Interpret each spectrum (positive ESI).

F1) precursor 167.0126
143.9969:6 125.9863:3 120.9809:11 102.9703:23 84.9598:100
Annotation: Reads as inorganic or metal-containing ion. Retention time: 6.3 min.

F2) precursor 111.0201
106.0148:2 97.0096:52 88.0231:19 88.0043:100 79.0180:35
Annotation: Ion formula probably C2H8O3P+. Much of the strong signal is not assigned to this ion. Retention time: 6.3 min.

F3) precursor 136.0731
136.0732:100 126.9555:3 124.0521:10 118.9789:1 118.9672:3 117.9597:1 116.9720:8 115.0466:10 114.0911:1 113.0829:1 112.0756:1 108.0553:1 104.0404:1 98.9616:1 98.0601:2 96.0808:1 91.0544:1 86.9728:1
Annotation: Fragments with one fitting formula: 108.0553 C5H6N3+, 96.0808 C6H10N+. Retention time: 6.3 min.

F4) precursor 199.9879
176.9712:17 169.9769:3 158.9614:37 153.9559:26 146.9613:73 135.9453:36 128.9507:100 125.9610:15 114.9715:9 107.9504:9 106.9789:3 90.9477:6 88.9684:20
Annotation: Reads as inorganic or metal-containing ion. Retention time: 6.4 min.

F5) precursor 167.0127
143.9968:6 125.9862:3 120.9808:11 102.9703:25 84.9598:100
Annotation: Reads as inorganic or metal-containing ion. Retention time: 6.4 min.

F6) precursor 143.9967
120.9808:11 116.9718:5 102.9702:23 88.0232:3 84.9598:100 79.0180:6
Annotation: Likely calcium adduct ion: CaC3H6NO3+. Retention time: 6.4 min.

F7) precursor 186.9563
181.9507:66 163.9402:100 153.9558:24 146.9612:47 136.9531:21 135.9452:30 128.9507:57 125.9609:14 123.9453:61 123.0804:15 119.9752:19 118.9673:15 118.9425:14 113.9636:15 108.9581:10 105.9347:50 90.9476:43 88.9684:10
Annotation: Reads as inorganic or metal-containing ion. Retention time: 6.5 min.

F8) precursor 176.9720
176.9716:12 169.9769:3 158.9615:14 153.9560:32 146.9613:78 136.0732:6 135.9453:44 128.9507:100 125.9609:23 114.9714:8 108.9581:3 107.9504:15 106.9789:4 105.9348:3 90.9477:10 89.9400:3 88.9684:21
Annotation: Reads as inorganic or metal-containing ion. Retention time: 6.5 min.
